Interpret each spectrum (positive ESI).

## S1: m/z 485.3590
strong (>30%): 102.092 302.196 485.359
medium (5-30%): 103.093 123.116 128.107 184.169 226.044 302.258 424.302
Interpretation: Tentative composition C26H49N2O6+. Estimated probability 0.66. It comes off at 1.7 min.
Ranked candidates for C26H48N2O6 [M+H]+: 0.23 CC1(C)CC(OC(=O)CCC(=O)OC2CC(C)(C)N(CCO)C(C)(C)C2)CC(C)(C)N1CCO; 0.13 CCON1C(C)(C)CC(OC(=O)CCC(=O)OC2CC(C)(C)N(OCC)C(C)(C)C2)CC1(C)C; 0.09 CC(O)N1C(C)(C)CC(OC(=O)CCC(=O)OC2CC(C)(C)N(C(C)O)C(C)(C)C2)CC1(C)C; 0.55 other
Peak assignments: m/z 102.092 C5H12NO+; m/z 123.116 C9H15+; m/z 128.107 C7H14NO+; m/z 184.169 C11H22NO+; m/z 302.196 C15H28NO5+; m/z 485.359 C26H49N2O6+ precursor

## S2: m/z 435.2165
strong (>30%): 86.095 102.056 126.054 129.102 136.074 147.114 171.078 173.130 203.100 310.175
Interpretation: Low-mass fragments fit 102.056 C4H8NO2+, 86.095 C5H12N+. No confident formula. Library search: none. It comes off at 2.5 min.

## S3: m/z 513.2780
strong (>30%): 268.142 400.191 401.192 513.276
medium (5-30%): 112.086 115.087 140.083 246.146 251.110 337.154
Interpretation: Low-mass fragments fit 115.087 C5H11N2O+. No confident formula. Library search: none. It comes off at 1.2 min.

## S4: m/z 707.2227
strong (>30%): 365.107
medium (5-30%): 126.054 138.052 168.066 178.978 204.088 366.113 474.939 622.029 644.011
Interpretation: Tentative composition C24H44NaO22+. A better scan would help confirm this. Estimated probability 0.78. It comes off at 0.8 min.

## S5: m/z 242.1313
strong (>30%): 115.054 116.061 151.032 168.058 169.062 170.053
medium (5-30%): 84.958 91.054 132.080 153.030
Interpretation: Tentatively threo-Dihydrobupropion, CC(NC(C)(C)C)C(O)c1cccc(Cl)c1 (C13H20ClNO, [M+H]+). Class: Benzene and substituted derivatives. Estimated probability 0.58. It comes off at 3.6 min.
Ranked candidates for C13H20ClNO [M+H]+: 0.58 threo-Dihydrobupropion, CC(NC(C)(C)C)C(O)c1cccc(Cl)c1; 0.42 other
Peak assignments: m/z 91.054 C7H7+; m/z 115.054 C9H7+; m/z 132.080 C9H10N+; m/z 168.058 C9H11ClN+ (C4H10O lost)

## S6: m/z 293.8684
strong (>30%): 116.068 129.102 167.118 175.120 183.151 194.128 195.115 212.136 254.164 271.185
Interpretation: No confident formula. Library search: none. It comes off at 2.4 min.

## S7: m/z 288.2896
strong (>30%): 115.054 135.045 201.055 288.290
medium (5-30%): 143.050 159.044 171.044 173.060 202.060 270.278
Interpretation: Composition C17H38NO2+; not identified further. A better scan would help confirm this. Much of the strong signal is not assigned to this ion. It comes off at 5.6 min.

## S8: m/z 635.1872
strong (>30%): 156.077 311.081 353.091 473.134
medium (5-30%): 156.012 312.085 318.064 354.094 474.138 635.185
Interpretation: Likely COc1cc(NS(=O)(=O)c2ccc(NC3OC(CO)C(OC4OC(CO)C(O)C(O)C4O)C(O)C3O)cc2)nc(OC)n1 or a close isomer (C24H34N4O14S, [M+H]+). Estimated probability 0.74. It comes off at 3.1 min.
Ranked candidates for C24H34N4O14S [M+H]+: 0.74 COc1cc(NS(=O)(=O)c2ccc(NC3OC(CO)C(OC4OC(CO)C(O)C(O)C4O)C(O)C3O)cc2)nc(OC)n1; 0.26 other
Peak assignments: m/z 156.012 C6H6NO2S+; m/z 156.077 C6H10N3O2+; m/z 635.185 C24H35N4O14S+ precursor

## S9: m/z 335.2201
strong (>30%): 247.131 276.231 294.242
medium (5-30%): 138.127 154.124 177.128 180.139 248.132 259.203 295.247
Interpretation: A weak lead: FA 18:2;O2, C18H32O4, [M+Na]+. It comes off at 6.7 min.

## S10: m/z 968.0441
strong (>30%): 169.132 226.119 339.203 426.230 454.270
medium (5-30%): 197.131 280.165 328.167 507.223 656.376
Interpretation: No confident formula. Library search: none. It comes off at 4.4 min.

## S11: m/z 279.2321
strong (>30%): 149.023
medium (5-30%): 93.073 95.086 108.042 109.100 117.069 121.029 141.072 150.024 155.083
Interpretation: Composition C18H31O2+; not identified further. A better scan would help confirm this. Much of the strong signal is not assigned to this ion. It comes off at 7.7 min.

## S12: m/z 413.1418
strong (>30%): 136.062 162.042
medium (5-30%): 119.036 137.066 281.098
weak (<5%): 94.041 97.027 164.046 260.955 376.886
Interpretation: [M+H]+ of C15H20N6O8, probably N6-Threonylcarbamoyladenosine, CC(O)C(NC(=O)Nc1ncnc2c1ncn2C1OC(CO)C(O)C1O)C(=O)O. Class: Purine nucleosides. Estimated probability 0.78. It comes off at 2.2 min.
Ranked candidates for C15H20N6O8 [M+H]+: 0.78 N6-Threonylcarbamoyladenosine, CC(O)C(NC(=O)Nc1ncnc2c1ncn2C1OC(CO)C(O)C1O)C(=O)O; 0.05 CC(O)C(NC(=O)N(c1ncnc2nc[nH]c12)C1OC(CO)C(O)C1O)C(=O)O; 0.17 other
Peak assignments: m/z 162.042 C6H4N5O+

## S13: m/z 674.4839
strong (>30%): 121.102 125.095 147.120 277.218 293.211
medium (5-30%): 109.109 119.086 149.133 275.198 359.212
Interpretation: Low-mass fragments fit 149.133 C11H17+, 121.102 C9H13+, 119.086 C9H11+. No confident formula. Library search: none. It comes off at 6.9 min.

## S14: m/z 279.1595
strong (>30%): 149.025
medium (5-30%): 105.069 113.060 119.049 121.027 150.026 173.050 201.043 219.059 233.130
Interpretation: C16H23O4+; most likely C16H22O4 as [M+H]+. No structure assigned. It comes off at 8.8 min.

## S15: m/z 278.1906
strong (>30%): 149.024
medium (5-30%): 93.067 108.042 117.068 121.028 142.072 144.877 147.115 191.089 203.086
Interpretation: Tentative composition C20H24N+. A better scan would help confirm this. Much of the strong signal is not assigned to this ion. It comes off at 7.5 min.

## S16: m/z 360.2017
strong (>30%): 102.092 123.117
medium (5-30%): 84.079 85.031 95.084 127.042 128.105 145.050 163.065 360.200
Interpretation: Tentative composition C17H30NO7+. This spectrum alone may not be enough to confirm it. Estimated probability 0.61. It comes off at 1.3 min.
Peak assignments: m/z 102.092 C5H12NO+; m/z 123.117 C9H15+; m/z 145.050 C6H9O4+; m/z 360.200 C17H30NO7+ precursor

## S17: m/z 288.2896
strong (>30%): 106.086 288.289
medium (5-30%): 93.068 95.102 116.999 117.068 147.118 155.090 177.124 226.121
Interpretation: Tentative composition C17H38NO2+. It comes off at 5.3 min.

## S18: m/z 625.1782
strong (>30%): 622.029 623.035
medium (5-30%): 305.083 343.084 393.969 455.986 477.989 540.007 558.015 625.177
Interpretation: Composition C28H33O16+; not identified further. Much of the strong signal is not assigned to this ion. It comes off at 1.0 min.

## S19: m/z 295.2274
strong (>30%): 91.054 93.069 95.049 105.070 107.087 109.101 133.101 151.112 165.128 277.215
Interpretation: A weak lead: FA 18:3;O, C18H30O3, [M+H]+. Estimated probability 0.69. It comes off at 6.8 min.
Peak assignments: m/z 91.054 C7H7+; m/z 93.069 C7H9+; m/z 95.049 C6H7O+; m/z 105.070 C8H9+; m/z 107.087 C8H11+; m/z 109.101 C8H13+; m/z 133.101 C10H13+; m/z 151.112 C10H15O+; m/z 165.128 C11H17O+; m/z 277.215 C18H29O2+ (H2O lost)

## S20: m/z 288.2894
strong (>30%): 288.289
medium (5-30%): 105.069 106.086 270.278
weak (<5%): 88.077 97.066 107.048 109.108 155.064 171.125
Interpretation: Tentative composition C17H38NO2+. It comes off at 5.4 min.

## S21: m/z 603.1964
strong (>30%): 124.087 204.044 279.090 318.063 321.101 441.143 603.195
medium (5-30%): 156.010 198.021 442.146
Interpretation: Tentatively Cc1cc(C)nc(NS(=O)(=O)c2ccc(NC3OC(CO)C(OC4OC(CO)C(O)C(O)C4O)C(O)C3O)cc2)n1 or a related isomer (C24H34N4O12S, [M+H]+). Class: Benzene and substituted derivatives. Estimated probability 0.63. It comes off at 0.9 min.
Ranked candidates for C24H34N4O12S [M+H]+: 0.63 Cc1cc(C)nc(NS(=O)(=O)c2ccc(NC3OC(CO)C(OC4OC(CO)C(O)C(O)C4O)C(O)C3O)cc2)n1; 0.37 other
Peak assignments: m/z 124.087 C6H10N3+; m/z 198.021 C8H8NO3S+; m/z 603.195 C24H35N4O12S+ precursor

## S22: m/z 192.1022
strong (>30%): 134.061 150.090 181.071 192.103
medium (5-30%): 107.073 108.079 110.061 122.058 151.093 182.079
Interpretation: Composition C11H14NO2+; not identified further. It comes off at 2.4 min.

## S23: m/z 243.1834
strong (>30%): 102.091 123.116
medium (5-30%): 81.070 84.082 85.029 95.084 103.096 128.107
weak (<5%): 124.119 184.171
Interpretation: Low-mass fragments fit 84.082 C5H10N+. No confident formula. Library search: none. It comes off at 1.7 min.

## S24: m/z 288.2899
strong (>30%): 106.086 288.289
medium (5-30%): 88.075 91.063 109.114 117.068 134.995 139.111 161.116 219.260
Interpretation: Tentative composition C17H38NO2+. It comes off at 5.4 min.

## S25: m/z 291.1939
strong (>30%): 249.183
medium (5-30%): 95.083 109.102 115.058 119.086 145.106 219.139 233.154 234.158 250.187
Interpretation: Tentative composition C18H27O3+. Estimated probability 0.54. It comes off at 6.3 min.
Peak assignments: m/z 109.102 C8H13+; m/z 119.086 C9H11+; m/z 219.139 C14H19O2+ (C4H8O lost); m/z 233.154 C15H21O2+ (C3H6O lost); m/z 249.183 C16H25O2+ (C2H2O lost)

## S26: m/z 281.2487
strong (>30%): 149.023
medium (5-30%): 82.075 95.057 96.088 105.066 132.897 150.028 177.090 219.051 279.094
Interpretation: Tentative composition C18H33O2+. A better scan would help confirm this. Much of the strong signal is not assigned to this ion. It comes off at 7.4 min.

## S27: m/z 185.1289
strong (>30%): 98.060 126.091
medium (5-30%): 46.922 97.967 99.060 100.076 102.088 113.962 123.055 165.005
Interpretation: Tentatively N-[3-(2-oxopyrrolidin-1-yl)propyl]acetamide, CC(=O)NCCCN1CCCC1=O (C9H16N2O2, [M+H]+). Estimated probability 0.56. It comes off at 0.8 min.
Ranked candidates for C9H16N2O2 [M+H]+: 0.56 N-[3-(2-oxopyrrolidin-1-yl)propyl]acetamide, CC(=O)NCCCN1CCCC1=O; 0.44 other
Peak assignments: m/z 98.060 C5H8NO+ (C4H9NO lost); m/z 100.076 C5H10NO+ (C4H7NO lost); m/z 123.055 C6H7N2O+ (C3H10O lost); m/z 126.091 C7H12NO+ (C2H5NO lost)

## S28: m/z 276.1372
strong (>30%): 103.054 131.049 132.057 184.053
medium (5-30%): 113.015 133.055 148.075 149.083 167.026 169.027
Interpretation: Probably not a sample metabolite as such: calcium adduct ion, CaC10H24N2O4+. Estimated probability 0.52. It comes off at 0.9 min.

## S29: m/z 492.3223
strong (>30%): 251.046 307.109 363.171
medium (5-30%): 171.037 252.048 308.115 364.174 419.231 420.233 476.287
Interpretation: Tentative composition C30H42N3O3+. Estimated probability 0.54. It comes off at 8.2 min.
Peak assignments: m/z 307.109 C18H15N2O3+; m/z 363.171 C22H23N2O3+; m/z 419.231 C26H31N2O3+ (C4H11N lost); m/z 476.287 C29H38N3O3+ (CH4 lost)

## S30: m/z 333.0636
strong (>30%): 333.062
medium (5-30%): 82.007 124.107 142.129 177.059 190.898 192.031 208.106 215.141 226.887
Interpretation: Composition C12H14N4NaO4S+; not identified further. This ion alone may not settle the call. It comes off at 3.9 min.

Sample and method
Organism: Homo sapiens
Instrument: maXis
Method: RPLC positive mode, maXis impact HD
Material: breast milk
Title: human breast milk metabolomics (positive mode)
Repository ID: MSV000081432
